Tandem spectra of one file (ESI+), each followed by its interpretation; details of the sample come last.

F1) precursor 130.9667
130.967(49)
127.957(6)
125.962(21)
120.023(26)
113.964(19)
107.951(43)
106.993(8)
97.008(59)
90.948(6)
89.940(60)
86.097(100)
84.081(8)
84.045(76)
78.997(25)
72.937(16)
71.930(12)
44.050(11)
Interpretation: Formula: undetermined. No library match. Elutes at 2.4 min. CE 30.

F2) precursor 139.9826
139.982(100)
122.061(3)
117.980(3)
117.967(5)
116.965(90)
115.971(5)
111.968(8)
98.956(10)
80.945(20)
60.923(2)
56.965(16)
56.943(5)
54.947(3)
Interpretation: Likely inorganic or metal-containing ion. Estimated probability 0.80. Elutes at 2.4 min. CE 30.

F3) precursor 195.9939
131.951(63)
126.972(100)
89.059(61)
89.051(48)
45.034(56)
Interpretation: Likely inorganic or metal-containing ion. This scan alone may not settle the call. Estimated probability 0.78. Elutes at 2.4 min. CE 30.

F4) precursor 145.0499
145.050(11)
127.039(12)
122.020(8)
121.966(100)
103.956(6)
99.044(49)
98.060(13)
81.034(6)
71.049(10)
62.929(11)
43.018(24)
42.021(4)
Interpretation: Ion formula C6H9O4+; adduct and structure open. Some main peaks are unassigned, so the spectrum may be mixed. The spectrum may be mixed. Elutes at 2.4 min. CE 30.

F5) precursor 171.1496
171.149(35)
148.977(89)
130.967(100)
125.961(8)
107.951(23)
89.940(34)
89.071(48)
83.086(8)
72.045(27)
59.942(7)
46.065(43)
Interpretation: Best ion formula, uncertain: C9H19N2O+. Some main peaks are unassigned, so the spectrum may be mixed. Elutes at 2.4 min. CE 30.

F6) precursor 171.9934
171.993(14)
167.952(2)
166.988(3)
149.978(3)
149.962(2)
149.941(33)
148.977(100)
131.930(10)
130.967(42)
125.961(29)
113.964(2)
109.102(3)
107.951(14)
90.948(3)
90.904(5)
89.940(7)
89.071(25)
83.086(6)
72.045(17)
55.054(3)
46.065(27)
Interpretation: Likely inorganic or metal-containing ion. Estimated probability 0.80. Elutes at 2.4 min. CE 30.

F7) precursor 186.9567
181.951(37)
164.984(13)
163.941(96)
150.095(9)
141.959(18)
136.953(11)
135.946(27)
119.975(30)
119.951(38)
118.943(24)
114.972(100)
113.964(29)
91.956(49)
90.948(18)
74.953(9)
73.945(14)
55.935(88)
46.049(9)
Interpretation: Likely inorganic or metal-containing ion. Estimated probability 0.80. Elutes at 2.4 min. CE 30.

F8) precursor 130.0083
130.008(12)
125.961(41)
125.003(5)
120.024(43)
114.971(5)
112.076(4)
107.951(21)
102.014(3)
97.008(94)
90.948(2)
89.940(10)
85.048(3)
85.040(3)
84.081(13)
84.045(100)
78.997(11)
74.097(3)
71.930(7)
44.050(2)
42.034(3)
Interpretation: Probably not a sample metabolite as such: aluminium adduct ion, AlC3H5NO3+. Estimated probability 0.52. The spectrum may be mixed. Elutes at 2.4 min. CE 30.

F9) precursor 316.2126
316.212(41) C16H30NO5+ (precursor)
216.124(100) C10H18NO4+
176.093(22)
159.065(13) C7H11O4+
Interpretation: Tentatively COC(=O)CCC(=O)OCCN1C(C)(C)CC(O)CC1(C)C (C16H29NO5, [M+H]+). Estimated probability 0.64. Elutes at 2.4 min. CE 30.
Structure candidates for C16H29NO5 [M+H]+, most likely first: COC(=O)CCC(=O)OCCN1C(C)(C)CC(O)CC1(C)C: 0.64 | C=C(CC(=O)OC)OOCCN1C(C)(C)CC(O)CC1(C)C: 0.06 | COC(=O)CCC(=O)OCCN1C(C)(C)CCC(O)C1(C)C: 0.03 | something else: 0.27

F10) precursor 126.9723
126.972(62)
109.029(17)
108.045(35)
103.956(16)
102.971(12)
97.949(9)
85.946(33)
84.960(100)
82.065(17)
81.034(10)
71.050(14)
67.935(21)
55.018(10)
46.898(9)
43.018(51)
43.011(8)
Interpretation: Likely inorganic or metal-containing ion. Estimated probability 0.80. The spectrum may be mixed. Elutes at 2.4 min. CE 30.

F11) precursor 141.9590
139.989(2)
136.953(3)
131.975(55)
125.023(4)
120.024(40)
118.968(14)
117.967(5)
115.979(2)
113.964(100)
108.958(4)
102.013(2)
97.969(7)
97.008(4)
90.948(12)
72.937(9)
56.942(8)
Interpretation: Likely inorganic or metal-containing ion. Estimated probability 0.80. Elutes at 2.4 min. CE 30.

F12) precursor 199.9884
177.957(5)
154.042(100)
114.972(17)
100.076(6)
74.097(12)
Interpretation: Probably not a sample metabolite as such: iron adduct ion, FeC5H8N2O3+. This scan alone may not settle the call. Estimated probability 0.93. The spectrum may be mixed. Elutes at 2.4 min. CE 30.

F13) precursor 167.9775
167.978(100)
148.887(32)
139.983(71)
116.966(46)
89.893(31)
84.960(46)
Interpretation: Likely inorganic or metal-containing ion. Estimated probability 0.65. Elutes at 2.4 min. CE 30.

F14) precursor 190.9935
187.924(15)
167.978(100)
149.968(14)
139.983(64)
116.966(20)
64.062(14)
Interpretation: Likely inorganic or metal-containing ion. Estimated probability 0.80. Elutes at 2.4 min. CE 30.

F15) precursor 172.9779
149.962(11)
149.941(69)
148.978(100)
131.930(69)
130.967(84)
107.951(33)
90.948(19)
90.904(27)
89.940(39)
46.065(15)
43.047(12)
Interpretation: Likely inorganic or metal-containing ion. Estimated probability 0.80. Elutes at 2.4 min. CE 30.

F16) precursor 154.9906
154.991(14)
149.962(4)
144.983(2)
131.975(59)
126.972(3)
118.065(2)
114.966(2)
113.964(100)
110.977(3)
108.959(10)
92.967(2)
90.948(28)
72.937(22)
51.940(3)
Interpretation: Likely inorganic or metal-containing ion. Estimated probability 0.80. Elutes at 2.4 min. CE 30.

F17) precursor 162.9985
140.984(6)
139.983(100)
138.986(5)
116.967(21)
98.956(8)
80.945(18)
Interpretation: Likely inorganic or metal-containing ion. Estimated probability 0.80. Elutes at 2.4 min. CE 30.

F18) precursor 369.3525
202.164(62)
147.117(100) C11H15+
135.117(83) C10H15+
74.007(56)
Interpretation: Best ion formula, uncertain: C27H45+. Estimated probability 0.52. Elutes at 2.4 min. CE 30.

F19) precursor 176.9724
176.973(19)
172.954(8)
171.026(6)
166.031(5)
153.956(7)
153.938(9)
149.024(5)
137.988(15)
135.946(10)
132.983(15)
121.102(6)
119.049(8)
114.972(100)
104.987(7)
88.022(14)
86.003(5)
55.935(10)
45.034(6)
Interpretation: Likely inorganic or metal-containing ion. Estimated probability 0.80. Elutes at 2.4 min. CE 30.

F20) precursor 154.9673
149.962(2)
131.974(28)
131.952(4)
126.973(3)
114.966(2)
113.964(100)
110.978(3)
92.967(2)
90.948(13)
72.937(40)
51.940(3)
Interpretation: Likely inorganic or metal-containing ion. Estimated probability 0.80. The spectrum may be mixed. Elutes at 2.4 min. CE 30.

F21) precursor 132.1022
113.964(9)
90.904(4)
89.001(4)
88.004(3)
87.100(6)
86.097(100) C5H12N+
72.937(9)
69.070(3)
44.050(5) C2H6N+
Interpretation: [M+H]+ of C6H13NO2; a weak lead is Isoleucine, CCC(C)C(N)C(=O)O or something close to it. Likely class: Carboxylic acids and derivatives. Estimated probability 0.60. The spectrum may be mixed. Elutes at 2.4 min. CE 30.
Structure candidates for C6H13NO2 [M+H]+, most likely first: Isoleucine, CCC(C)C(N)C(=O)O: 0.60 | Leucine, CC(C)CC(N)C(=O)O: 0.06 | something else: 0.34

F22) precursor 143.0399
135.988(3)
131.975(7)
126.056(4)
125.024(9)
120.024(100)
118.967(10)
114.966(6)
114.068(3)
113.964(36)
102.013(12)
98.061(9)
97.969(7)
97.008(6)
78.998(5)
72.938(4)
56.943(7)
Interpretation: Low-mass fragments fit 98.061 C5H8NO+. Formula: undetermined. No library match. The spectrum may be mixed. Elutes at 2.4 min. CE 30.

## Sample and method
Mass spectrometer: Thermo Orbitrap Exploris 120
This injection: group: thermophile; material: sterilized milk culture; method: positive ion mode; strain: isolate GR1; treatment: thermophilic isolate inoculated, 55 C for 48 hours; chromatography: Reversed phase; ACQUITY UPLC HSS T3 (150 x 2.1mm,1.8um)
Dataset: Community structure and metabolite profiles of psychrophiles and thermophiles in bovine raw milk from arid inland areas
